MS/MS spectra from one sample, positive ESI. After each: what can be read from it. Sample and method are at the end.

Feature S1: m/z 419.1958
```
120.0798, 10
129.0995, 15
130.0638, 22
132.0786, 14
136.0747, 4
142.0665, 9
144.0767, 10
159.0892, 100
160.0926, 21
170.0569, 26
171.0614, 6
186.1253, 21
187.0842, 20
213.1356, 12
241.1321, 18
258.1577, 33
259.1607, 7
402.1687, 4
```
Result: [M+H]+ of C20H26N4O6; a weak lead is CC(C)C(NC(=O)C(N)Cc1c[nH]c2ccccc12)C(=O)NC(CC(=O)O)C(=O)O or something close to it. Class: Polypeptides. (p = 0.65). Retention time: 145 s.
Candidates for C20H26N4O6 [M+H]+, with the chance of each: CC(C)C(NC(=O)C(N)Cc1c[nH]c2ccccc12)C(=O)NC(CC(=O)O)C(=O)O: 0.65; not listed: 0.35
Peak formulas, by exact mass: m/z 241.1321 C15H17N2O+; m/z 144.0767 C5H10N3O2+; m/z 130.0638 C9H8N+

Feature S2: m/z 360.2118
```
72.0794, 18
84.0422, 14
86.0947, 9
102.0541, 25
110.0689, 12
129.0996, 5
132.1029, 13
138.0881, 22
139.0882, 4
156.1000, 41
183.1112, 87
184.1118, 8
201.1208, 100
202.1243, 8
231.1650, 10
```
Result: The ion is C16H30N3O6+. A better scan would help confirm this. Retention time: 147 s.

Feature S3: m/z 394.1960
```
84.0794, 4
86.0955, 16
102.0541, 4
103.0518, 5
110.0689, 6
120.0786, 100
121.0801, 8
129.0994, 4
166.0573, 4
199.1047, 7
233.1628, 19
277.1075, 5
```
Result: Ion C19H28N3O6+, likely [M+H]+ of C19H27N3O6; structure open. (p = 0.96). Retention time: 152 s.
Candidates for C19H27N3O6 [M+H]+, with the chance of each: Leu-Phe-Asp, CC(C)CC(N)C(=O)NC(Cc1ccccc1)C(=O)NC(CC(=O)O)C(=O)O: 0.18; Ile-Phe-Asp, CCC(C)C(N)C(=O)NC(Cc1ccccc1)C(=O)NC(CC(=O)O)C(=O)O: 0.05; not listed: 0.77
Peak formulas, by exact mass: m/z 277.1075 C15H17O5+; m/z 233.1628 C14H21N2O+; m/z 102.0541 C4H8NO2+; m/z 86.0955 C5H12N+; m/z 84.0794 C5H10N+

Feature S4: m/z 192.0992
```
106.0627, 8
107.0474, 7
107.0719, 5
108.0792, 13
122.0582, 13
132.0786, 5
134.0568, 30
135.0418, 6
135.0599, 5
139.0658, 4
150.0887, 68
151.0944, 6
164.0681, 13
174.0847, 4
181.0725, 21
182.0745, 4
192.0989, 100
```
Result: Losses from the precursor: C2H4 to 164.0681, C2H2O to 150.0887. No confident formula. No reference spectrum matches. Retention time: 152 s.

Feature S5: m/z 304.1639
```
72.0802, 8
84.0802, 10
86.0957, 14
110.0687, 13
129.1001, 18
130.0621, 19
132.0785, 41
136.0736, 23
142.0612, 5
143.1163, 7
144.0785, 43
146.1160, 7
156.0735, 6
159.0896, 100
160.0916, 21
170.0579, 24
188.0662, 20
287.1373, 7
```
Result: Likely tryptophylvaline, CC(C)C(NC(=O)C(N)Cc1c[nH]c2ccccc12)C(=O)O or a close isomer (C16H21N3O3, [M+H]+). Class: Carboxylic acids and derivatives. (p = 0.72). Retention time: 159 s.
Candidates for C16H21N3O3 [M+H]+, with the chance of each: tryptophylvaline, CC(C)C(NC(=O)C(N)Cc1c[nH]c2ccccc12)C(=O)O: 0.72; not listed: 0.28
Peak formulas, by exact mass: m/z 287.1373 C16H19N2O3+ loss of NH3; m/z 146.1160 C7H16NO2+; m/z 143.1163 C7H15N2O+; m/z 142.0612 C5H8N3O2+; m/z 86.0957 C5H12N+; m/z 84.0802 C5H10N+; m/z 72.0802 C4H10N+

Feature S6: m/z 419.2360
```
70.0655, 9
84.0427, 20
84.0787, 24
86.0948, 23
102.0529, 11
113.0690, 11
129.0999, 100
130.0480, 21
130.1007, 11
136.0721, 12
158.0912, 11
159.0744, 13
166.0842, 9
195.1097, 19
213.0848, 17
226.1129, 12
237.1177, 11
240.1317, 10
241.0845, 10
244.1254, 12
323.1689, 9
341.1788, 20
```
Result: Low-mass fragments fit 70.0655 C4H8N+. No confident formula. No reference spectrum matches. Retention time: 162 s.

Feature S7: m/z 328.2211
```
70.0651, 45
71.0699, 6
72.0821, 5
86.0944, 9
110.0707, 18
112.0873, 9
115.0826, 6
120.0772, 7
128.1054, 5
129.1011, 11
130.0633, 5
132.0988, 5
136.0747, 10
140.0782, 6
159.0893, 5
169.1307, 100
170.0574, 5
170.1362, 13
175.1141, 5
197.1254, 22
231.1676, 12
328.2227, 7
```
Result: Ion C16H30N3O4+, likely [M+H]+ of C16H29N3O4; structure open. Some main peaks are unassigned, so the spectrum may be mixed. Retention time: 165 s.

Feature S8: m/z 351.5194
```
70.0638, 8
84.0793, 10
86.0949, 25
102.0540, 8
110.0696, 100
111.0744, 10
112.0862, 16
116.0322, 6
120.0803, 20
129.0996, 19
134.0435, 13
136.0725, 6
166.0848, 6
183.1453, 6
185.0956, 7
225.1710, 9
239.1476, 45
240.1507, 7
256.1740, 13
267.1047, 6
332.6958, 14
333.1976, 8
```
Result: Low-mass fragments fit 102.0540 C4H8NO2+, 70.0638 C4H8N+. No confident formula. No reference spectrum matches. Retention time: 166 s.

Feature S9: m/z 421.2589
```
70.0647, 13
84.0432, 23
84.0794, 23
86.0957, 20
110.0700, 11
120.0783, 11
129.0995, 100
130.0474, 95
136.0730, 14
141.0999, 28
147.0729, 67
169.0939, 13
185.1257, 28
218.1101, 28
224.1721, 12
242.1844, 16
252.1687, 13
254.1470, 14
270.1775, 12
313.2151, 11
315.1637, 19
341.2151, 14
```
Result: Low-mass fragments fit 86.0957 C5H12N+, 84.0794 C5H10N+, 70.0647 C4H8N+. Often a marker: 86.0957 (leucine or isoleucine immonium), 84.0794 (lysine or pipecolate immonium); isomers are possible. No confident formula. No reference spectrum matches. Retention time: 171 s.

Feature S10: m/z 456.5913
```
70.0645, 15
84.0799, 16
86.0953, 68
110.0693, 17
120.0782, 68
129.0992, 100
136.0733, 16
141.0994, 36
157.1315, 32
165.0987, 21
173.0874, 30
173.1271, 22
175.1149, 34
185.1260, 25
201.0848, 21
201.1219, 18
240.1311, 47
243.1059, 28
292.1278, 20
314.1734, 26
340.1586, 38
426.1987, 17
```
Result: Low-mass fragments fit 86.0953 C5H12N+, 84.0799 C5H10N+, 70.0645 C4H8N+. Often a marker: 86.0953 (leucine or isoleucine immonium), 84.0799 (lysine or pipecolate immonium), 70.0645 (proline immonium); isomers are possible. No confident formula. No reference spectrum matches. Retention time: 172 s.

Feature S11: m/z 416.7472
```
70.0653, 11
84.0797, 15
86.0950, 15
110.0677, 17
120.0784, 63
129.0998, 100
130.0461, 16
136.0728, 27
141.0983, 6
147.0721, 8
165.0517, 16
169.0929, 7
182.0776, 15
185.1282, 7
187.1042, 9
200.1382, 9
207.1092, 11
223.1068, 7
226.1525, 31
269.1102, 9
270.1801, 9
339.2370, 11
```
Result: Low-mass fragments fit 86.0950 C5H12N+, 84.0797 C5H10N+, 70.0653 C4H8N+. No confident formula. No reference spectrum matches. Retention time: 172 s.

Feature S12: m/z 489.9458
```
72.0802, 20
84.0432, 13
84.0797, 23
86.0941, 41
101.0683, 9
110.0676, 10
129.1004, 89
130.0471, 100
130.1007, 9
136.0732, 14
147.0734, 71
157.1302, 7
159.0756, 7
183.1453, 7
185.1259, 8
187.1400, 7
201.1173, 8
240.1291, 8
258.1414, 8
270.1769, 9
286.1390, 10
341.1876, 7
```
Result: Low-mass fragments fit 84.0797 C5H10N+, 72.0802 C4H10N+. Often a marker: 84.0797 (lysine or pipecolate immonium); isomers are possible. No confident formula. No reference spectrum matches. Retention time: 174 s.

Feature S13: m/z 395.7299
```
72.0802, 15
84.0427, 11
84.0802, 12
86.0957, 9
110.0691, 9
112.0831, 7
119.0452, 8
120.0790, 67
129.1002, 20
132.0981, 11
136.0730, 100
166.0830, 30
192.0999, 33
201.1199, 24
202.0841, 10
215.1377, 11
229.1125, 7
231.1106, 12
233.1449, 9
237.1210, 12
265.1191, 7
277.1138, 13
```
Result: Low-mass fragments fit 86.0957 C5H12N+, 84.0802 C5H10N+, 72.0802 C4H10N+. No confident formula. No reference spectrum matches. Retention time: 174 s.

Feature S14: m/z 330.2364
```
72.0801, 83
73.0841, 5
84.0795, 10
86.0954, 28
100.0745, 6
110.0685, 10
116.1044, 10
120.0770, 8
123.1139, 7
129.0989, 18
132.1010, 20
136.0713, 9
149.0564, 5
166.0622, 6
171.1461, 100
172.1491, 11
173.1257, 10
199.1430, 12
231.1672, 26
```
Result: The ion is C16H32N3O4+. Retention time: 175 s.

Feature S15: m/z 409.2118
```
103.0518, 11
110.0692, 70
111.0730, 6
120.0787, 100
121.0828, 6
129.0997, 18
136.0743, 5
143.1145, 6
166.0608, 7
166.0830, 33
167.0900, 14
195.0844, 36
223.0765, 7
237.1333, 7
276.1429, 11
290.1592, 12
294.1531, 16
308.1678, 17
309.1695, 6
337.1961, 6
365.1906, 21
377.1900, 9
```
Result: Tentative composition C16H33N4O6S+. Another ion of the same compound would help confirm this. (p = 0.73). Retention time: 178 s.
Peak formulas, by exact mass: m/z 290.1592 C13H24NO6+; m/z 276.1429 C12H22NO6+; m/z 237.1333 C10H21O6+; m/z 166.0608 C7H8N3O2+

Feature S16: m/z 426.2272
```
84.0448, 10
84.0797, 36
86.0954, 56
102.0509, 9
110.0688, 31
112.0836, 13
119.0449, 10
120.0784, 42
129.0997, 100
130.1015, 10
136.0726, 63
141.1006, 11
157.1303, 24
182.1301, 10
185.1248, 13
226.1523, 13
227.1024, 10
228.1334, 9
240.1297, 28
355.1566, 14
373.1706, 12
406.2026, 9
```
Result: Low-mass fragments fit 86.0954 C5H12N+, 84.0797 C5H10N+, 84.0448 C4H6NO+. Often a marker: 86.0954 (leucine or isoleucine immonium), 84.0797 (lysine or pipecolate immonium); isomers are possible. No confident formula. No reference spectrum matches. Retention time: 178 s.

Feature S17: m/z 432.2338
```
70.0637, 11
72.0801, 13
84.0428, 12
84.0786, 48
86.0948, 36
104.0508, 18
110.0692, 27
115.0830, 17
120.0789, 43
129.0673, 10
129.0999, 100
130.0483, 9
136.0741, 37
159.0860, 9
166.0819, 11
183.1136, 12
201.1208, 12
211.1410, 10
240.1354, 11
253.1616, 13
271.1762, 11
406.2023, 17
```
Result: Low-mass fragments fit 72.0801 C4H10N+, 70.0637 C4H8N+. No confident formula. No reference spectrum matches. Retention time: 179 s.

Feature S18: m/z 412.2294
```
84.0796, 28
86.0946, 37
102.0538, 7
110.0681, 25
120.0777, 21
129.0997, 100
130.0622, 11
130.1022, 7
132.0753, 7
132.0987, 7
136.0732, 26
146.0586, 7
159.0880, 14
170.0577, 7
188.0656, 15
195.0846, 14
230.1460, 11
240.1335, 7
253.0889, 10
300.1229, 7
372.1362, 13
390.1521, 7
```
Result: Low-mass fragments fit 102.0538 C4H8NO2+, 84.0796 C5H10N+. Often a marker: 84.0796 (lysine or pipecolate immonium); isomers are possible. No confident formula. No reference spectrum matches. Retention time: 181 s.

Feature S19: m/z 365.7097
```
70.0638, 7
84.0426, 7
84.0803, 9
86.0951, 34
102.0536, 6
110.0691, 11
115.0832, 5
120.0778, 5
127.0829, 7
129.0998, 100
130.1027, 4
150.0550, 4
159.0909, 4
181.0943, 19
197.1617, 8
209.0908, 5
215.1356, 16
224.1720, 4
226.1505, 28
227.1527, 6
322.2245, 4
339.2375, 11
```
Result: Low-mass fragments fit 102.0536 C4H8NO2+, 86.0951 C5H12N+, 84.0803 C5H10N+, 70.0638 C4H8N+. Often a marker: 86.0951 (leucine or isoleucine immonium); isomers are possible. No confident formula. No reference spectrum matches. Retention time: 183 s.

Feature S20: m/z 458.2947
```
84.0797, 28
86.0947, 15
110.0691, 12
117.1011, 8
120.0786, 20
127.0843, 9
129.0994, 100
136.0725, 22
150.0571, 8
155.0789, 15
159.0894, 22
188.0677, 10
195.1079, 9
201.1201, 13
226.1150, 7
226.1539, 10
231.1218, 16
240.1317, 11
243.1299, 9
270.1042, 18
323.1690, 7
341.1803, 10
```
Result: Tentative composition C20H44NO10+. Another ion of the same compound would help confirm this. Retention time: 185 s.

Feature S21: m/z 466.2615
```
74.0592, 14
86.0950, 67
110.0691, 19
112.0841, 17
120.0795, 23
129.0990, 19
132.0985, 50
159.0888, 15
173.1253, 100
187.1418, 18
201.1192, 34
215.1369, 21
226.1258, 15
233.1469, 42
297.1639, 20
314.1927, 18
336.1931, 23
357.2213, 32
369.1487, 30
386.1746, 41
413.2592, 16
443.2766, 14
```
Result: Tentative composition C20H37N5NaO6+. Another ion of the same compound would help confirm this. (p = 0.61). Retention time: 186 s.
Peak formulas, by exact mass: m/z 357.2213 C17H34NaO6+; m/z 226.1258 C7H17N5NaO2+; m/z 159.0888 C8H12N2Na+; m/z 112.0841 C3H11N3Na+; m/z 110.0691 C3H9N3Na+; m/z 74.0592 C3H8NO+

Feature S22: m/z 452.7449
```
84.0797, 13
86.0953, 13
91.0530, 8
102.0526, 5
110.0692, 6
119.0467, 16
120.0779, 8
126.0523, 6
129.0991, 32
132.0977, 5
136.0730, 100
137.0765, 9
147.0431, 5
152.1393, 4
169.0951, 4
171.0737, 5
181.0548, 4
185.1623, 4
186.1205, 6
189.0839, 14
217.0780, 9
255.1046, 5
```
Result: Low-mass fragments fit 86.0953 C5H12N+, 84.0797 C5H10N+. No confident formula. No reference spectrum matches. Retention time: 188 s.

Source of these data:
Organism or sample type: Mus musculus
Acquired on: impact
Run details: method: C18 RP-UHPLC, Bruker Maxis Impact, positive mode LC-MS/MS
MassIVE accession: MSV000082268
